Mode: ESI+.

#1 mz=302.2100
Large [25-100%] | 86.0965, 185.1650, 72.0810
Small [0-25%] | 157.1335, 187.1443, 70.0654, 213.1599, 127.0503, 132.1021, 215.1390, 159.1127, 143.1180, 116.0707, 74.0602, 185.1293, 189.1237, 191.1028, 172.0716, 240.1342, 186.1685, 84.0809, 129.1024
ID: [M+H]+ of C14H27N3O4; a weak lead is Val-Ala-Ile, CCC(C)C(NC(=O)C(C)NC(=O)C(N)C(C)C)C(=O)O or something close to it. Class: Polypeptides. Confidence 0.50. Observed at 0.7 min.
Peak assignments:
70.0654 C4H8N+
72.0810 C4H10N+
74.0602 C3H8NO+
84.0809 C5H10N+
86.0965 C5H12N+
116.0707 C5H10NO2+
127.0503 C5H7N2O2+
129.1024 C6H13N2O+
132.1021 C6H14NO2+
143.1180 C7H15N2O+
157.1335 C8H17N2O+
159.1127 C7H15N2O2+
172.0716 C6H10N3O3+
185.1293 C9H17N2O2+
185.1650 C10H21N2O+
187.1443 C9H19N2O2+
189.1237 C8H17N2O3+
191.1028 C7H15N2O4+
213.1599 C11H21N2O2+ (loss of C3H7NO2)
215.1390 C10H19N2O3+ (loss of C4H9NO)
240.1342 C11H18N3O3+ (loss of C3H10O)

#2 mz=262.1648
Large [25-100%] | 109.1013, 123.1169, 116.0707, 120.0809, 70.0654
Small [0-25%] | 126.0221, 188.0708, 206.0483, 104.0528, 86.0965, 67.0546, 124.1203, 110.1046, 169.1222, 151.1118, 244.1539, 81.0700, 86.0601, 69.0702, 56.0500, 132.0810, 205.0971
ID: Tentative composition C12H24NO5+. The call may need more than this one scan. Confidence 0.69. Observed at 1.6 min.
Peak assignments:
56.0500 C3H6N+
67.0546 C5H7+
69.0702 C5H9+
70.0654 C4H8N+
81.0700 C6H9+
86.0601 C4H8NO+
86.0965 C5H12N+
109.1013 C8H13+
116.0707 C5H10NO2+
120.0809 C8H10N+
123.1169 C9H15+
132.0810 C9H10N+
151.1118 C10H15O+
169.1222 C10H17O2+ (loss of C2H7NO3)
244.1539 C12H22NO4+ (loss of H2O)

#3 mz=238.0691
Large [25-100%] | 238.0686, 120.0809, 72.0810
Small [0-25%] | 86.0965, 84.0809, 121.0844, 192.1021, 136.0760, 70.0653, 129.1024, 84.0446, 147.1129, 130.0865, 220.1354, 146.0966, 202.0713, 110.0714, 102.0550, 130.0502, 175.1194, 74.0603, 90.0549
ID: Low-mass fragments fit 130.0502 C5H8NO3+, 102.0550 C4H8NO2+, 90.0549 C3H8NO2+, 86.0965 C5H12N+, 84.0809 C5H10N+, 84.0446 C4H6NO+, 74.0603 C3H8NO+, 72.0810 C4H10N+, 70.0653 C4H8N+. Observed at 0.7 min.

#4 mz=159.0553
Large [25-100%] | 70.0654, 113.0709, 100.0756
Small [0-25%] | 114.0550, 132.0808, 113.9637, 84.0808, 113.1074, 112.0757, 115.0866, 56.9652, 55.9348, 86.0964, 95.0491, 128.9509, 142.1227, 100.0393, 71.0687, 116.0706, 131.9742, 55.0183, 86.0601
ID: Low-mass fragments fit 84.0808 C5H10N+, 55.0183 C3H3O+. Observed at 0.6 min.

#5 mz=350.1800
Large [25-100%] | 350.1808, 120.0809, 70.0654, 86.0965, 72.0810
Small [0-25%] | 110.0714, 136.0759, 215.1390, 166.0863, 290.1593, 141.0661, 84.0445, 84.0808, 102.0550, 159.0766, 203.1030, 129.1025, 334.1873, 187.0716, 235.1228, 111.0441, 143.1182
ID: Tentative composition C15H28NO8+. A better scan would help confirm this. Confidence 0.74. Observed at 1.6 min.
Peak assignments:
70.0654 C4H8N+
72.0810 C4H10N+
84.0445 C4H6NO+
84.0808 C5H10N+
86.0965 C5H12N+
102.0550 C4H8NO2+
111.0441 C6H7O2+
120.0809 C8H10N+
136.0759 C8H10NO+
166.0863 C9H12NO2+
290.1593 C13H24NO6+ (loss of C2H4O2)
350.1808 C15H28NO8+ (precursor)

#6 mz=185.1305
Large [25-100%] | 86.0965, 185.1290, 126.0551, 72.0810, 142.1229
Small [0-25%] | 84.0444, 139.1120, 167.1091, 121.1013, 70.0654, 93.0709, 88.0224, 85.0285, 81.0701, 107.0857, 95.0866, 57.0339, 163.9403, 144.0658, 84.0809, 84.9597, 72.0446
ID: Ion C9H17N2O2+, likely [M+H]+ of C9H16N2O2; structure open. Confidence 0.81. Observed at 2.4 min.
Peak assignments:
57.0339 C3H5O+
70.0654 C4H8N+
72.0446 C3H6NO+
72.0810 C4H10N+
81.0701 C6H9+
84.0444 C4H6NO+
84.0809 C5H10N+
85.0285 C4H5O2+
86.0965 C5H12N+ (loss of C4H5NO2)
93.0709 C7H9+ (loss of C2H8N2O2)
95.0866 C7H11+ (loss of C2H6N2O2)
107.0857 C8H11+ (loss of CH6N2O2)
126.0551 C6H8NO2+ (loss of C3H9N)
142.1229 C8H16NO+ (loss of HNCO)
185.1290 C9H17N2O2+ (precursor)

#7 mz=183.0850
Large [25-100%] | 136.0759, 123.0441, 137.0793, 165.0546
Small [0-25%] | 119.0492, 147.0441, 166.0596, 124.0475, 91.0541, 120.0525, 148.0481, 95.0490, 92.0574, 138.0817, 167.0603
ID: [M+H]+ of C9H11NO3, probably Tyrosine, NC(Cc1ccc(O)cc1)C(=O)O. The selected precursor is its M+1 isotope peak. Confidence 0.86. Observed at 0.5 min.

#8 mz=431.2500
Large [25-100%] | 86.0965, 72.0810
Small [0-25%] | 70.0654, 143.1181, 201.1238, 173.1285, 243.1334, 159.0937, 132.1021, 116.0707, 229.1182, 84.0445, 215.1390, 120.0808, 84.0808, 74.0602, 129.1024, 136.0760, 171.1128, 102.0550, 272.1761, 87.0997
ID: [M+H]+ of C19H34N4O7; a weak lead is CCC(C)C(N)C(=O)NC(C)C(=O)NC(C(=O)NC(CCC(=O)O)C(=O)O)C(C)C or something close to it. Confidence 0.51. Observed at 2.3 min.
Peak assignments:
70.0654 C4H8N+
72.0810 C4H10N+
74.0602 C3H8NO+
84.0445 C4H6NO+
84.0808 C5H10N+
86.0965 C5H12N+
102.0550 C4H8NO2+
116.0707 C5H10NO2+
120.0808 C8H10N+
129.1024 C6H13N2O+
132.1021 C6H14NO2+
136.0760 C8H10NO+
143.1181 C7H15N2O+
171.1128 C8H15N2O2+
173.1285 C8H17N2O2+
201.1238 C9H17N2O3+
215.1390 C10H19N2O3+
229.1182 C10H17N2O4+
243.1334 C11H19N2O4+
272.1761 C16H22N3O+

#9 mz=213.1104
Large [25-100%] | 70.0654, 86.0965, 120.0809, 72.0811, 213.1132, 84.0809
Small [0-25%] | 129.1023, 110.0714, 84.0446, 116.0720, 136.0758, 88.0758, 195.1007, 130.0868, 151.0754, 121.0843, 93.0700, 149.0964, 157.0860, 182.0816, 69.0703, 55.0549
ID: Low-mass fragments fit 120.0809 C8H10N+, 93.0700 C7H9+, 88.0758 C4H10NO+, 84.0809 C5H10N+, 72.0811 C4H10N+, 70.0654 C4H8N+, 69.0703 C5H9+, 55.0549 C4H7+. Observed at 1.7 min.

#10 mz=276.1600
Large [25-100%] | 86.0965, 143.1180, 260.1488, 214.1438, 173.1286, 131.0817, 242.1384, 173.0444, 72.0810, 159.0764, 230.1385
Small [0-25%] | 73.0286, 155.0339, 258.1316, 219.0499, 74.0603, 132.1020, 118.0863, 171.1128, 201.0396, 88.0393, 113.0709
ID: Tentative composition C16H22NO3+. Some main peaks are unassigned, so the spectrum may be mixed. Observed at 0.5 min.

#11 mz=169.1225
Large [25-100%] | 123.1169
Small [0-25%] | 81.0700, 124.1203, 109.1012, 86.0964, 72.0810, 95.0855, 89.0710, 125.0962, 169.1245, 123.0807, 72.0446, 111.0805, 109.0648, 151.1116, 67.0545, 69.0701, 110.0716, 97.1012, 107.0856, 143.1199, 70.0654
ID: Mass differences fit CH2O2 to 123.1169, C2H4O2 to 109.1012. Low-mass fragments fit 123.1169 C9H15+, 109.1012 C8H13+, 95.0855 C7H11+, 81.0700 C6H9+. Observed at 2.1 min.

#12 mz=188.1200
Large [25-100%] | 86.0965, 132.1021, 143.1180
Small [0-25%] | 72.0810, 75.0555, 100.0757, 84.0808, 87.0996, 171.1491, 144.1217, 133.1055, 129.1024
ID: Low-mass fragments fit 86.0965 C5H12N+, 72.0810 C4H10N+. Observed at 0.7 min.

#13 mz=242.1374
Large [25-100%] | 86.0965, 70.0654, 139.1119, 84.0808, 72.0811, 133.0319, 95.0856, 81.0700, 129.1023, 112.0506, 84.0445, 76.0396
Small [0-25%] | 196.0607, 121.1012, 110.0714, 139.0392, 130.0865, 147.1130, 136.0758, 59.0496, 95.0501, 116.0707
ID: Ranked ion formulas (unconfirmed): C12H20NO4+, score 0.10. Low-mass fragments fit 121.1012 C9H13+, 116.0707 C5H10NO2+, 95.0856 C7H11+, 86.0965 C5H12N+, 84.0808 C5H10N+, 84.0445 C4H6NO+, 81.0700 C6H9+, 76.0396 C2H6NO2+, 72.0811 C4H10N+, 70.0654 C4H8N+, 59.0496 C3H7O+. Observed at 1.0 min.

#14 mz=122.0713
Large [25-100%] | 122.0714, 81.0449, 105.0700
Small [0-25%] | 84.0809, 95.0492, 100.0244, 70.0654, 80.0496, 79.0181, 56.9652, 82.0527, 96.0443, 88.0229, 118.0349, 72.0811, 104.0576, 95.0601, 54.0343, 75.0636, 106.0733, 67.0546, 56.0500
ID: Composition C6H8N3+; not identified further. Observed at 0.8 min.

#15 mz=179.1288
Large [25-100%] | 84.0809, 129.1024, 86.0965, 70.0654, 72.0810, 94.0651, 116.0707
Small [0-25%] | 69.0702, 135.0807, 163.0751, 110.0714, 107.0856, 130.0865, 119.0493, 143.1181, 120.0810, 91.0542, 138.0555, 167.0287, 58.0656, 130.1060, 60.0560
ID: Tentative composition C9H15N4+. The call may need more than this one scan. Confidence 0.67. Observed at 2.0 min.
Peak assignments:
58.0656 C3H8N+
69.0702 C5H9+
70.0654 C4H8N+
72.0810 C4H10N+
84.0809 C5H10N+ (loss of C4H5N3)
86.0965 C5H12N+ (loss of C4H3N3)
91.0542 C7H7+ (loss of C2H8N4)
94.0651 C6H8N+ (loss of C3H7N3)
110.0714 C5H8N3+ (loss of C4H7N)
120.0810 C8H10N+ (loss of CH5N3)

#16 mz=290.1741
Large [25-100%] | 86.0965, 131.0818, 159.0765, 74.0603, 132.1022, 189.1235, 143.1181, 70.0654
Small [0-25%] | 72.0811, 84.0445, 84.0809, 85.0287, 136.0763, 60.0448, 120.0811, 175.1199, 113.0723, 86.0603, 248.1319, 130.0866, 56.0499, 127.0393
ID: Low-mass fragments fit 136.0763 C8H10NO+, 120.0811 C8H10N+, 86.0965 C5H12N+, 86.0603 C4H8NO+, 85.0287 C4H5O2+, 84.0809 C5H10N+, 84.0445 C4H6NO+, 74.0603 C3H8NO+, 72.0811 C4H10N+, 70.0654 C4H8N+, 60.0448 C2H6NO+, 56.0499 C3H6N+. Observed at 1.3 min.

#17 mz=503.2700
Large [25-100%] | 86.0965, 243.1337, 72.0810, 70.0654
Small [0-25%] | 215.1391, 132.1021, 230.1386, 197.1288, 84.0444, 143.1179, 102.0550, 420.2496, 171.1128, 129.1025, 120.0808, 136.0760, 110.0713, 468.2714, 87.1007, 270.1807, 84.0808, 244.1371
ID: Ion C22H39N4O9+, likely [M+H]+ of C22H38N4O9; structure open. Confidence 0.72. Observed at 2.3 min.
Peak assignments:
70.0654 C4H8N+
72.0810 C4H10N+
84.0444 C4H6NO+
84.0808 C5H10N+
86.0965 C5H12N+
102.0550 C4H8NO2+
110.0713 C5H8N3+
120.0808 C8H10N+
129.1025 C6H13N2O+
132.1021 C6H14NO2+
136.0760 C8H10NO+
143.1179 C7H15N2O+
171.1128 C8H15N2O2+
197.1288 C10H17N2O2+
215.1391 C10H19N2O3+
230.1386 C11H20NO4+
243.1337 C11H19N2O4+
270.1807 C13H24N3O3+
Ranked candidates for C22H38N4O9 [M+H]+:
CC(C)CC(N)C(=O)NC(CCC(=O)O)C(=O)NC(CCC(=O)O)C(=O)NC(CC(C)C)C(=O)O (13%)
something else (87%)

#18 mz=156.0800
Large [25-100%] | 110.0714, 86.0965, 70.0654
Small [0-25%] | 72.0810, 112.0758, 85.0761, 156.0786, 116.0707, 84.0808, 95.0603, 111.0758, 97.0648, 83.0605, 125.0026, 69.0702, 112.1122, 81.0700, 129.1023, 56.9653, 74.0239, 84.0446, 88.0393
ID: Unknown. Observed at 0.7 min.

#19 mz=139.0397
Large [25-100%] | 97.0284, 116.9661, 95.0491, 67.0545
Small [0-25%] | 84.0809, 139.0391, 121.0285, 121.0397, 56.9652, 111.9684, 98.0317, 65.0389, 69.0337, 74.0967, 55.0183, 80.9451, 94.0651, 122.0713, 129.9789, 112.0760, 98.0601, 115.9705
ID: Mass differences fit C2H2O to 97.0284, CO2 to 95.0491. Low-mass fragments fit 67.0545 C5H7+. Observed at 1.5 min.

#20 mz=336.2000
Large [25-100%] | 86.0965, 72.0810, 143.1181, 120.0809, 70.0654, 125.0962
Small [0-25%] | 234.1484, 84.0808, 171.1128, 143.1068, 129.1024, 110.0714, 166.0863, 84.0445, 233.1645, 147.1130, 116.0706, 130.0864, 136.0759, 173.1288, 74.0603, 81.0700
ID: Low-mass fragments fit 120.0809 C8H10N+, 116.0706 C5H10NO2+, 86.0965 C5H12N+, 84.0808 C5H10N+, 84.0445 C4H6NO+, 81.0700 C6H9+, 74.0603 C3H8NO+, 72.0810 C4H10N+, 70.0654 C4H8N+. Observed at 2.1 min.

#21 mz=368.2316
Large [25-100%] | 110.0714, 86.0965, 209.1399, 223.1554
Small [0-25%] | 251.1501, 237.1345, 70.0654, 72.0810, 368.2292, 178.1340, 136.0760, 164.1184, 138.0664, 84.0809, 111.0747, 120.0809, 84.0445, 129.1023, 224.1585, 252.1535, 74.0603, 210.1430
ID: Ion C17H30N5O4+, likely [M+H]+ of C17H29N5O4; structure open. Confidence 0.95. Observed at 2.1 min.
Peak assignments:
70.0654 C4H8N+
72.0810 C4H10N+
74.0603 C3H8NO+
84.0445 C4H6NO+
84.0809 C5H10N+
86.0965 C5H12N+
110.0714 C5H8N3+
120.0809 C8H10N+
129.1023 C6H13N2O+
136.0760 C8H10NO+
138.0664 C6H8N3O+
164.1184 C9H14N3+
178.1340 C10H16N3+
209.1399 C10H17N4O+
223.1554 C11H19N4O+
237.1345 C11H17N4O2+
251.1501 C12H19N4O2+
368.2292 C17H30N5O4+ (precursor)
Ranked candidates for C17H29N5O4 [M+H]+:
CC(C)CC(NC(=O)C(NC(=O)C(N)Cc1cnc[nH]1)C(C)C)C(=O)O (12%)
CCC(C)C(NC(=O)C(NC(=O)C(N)Cc1cnc[nH]1)C(C)C)C(=O)O (9%)
something else (79%)

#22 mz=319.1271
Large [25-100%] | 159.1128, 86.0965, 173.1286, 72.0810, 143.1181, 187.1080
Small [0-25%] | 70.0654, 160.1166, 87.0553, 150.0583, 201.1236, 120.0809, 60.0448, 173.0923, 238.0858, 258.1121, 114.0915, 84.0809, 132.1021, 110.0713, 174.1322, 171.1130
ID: Ranked ion formulas (unconfirmed): C16H19N2O5+, score 0.08. Low-mass fragments fit 120.0809 C8H10N+, 87.0553 C3H7N2O+, 86.0965 C5H12N+, 84.0809 C5H10N+, 72.0810 C4H10N+, 70.0654 C4H8N+, 60.0448 C2H6NO+. Observed at 1.8 min.

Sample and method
Organism: Mus musculus
Acquired on: Q Exactive
Study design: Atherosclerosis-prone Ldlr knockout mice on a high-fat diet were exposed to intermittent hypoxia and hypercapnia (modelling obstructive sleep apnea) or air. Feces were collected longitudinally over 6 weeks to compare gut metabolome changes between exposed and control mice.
Time: age 14 weeks
Medium: high-fat diet
Treatment: air (control)
Genotype: Ldlr knockout
Health: healthy
Method: RPLC positive mode Q Exactive
Material: feces
Data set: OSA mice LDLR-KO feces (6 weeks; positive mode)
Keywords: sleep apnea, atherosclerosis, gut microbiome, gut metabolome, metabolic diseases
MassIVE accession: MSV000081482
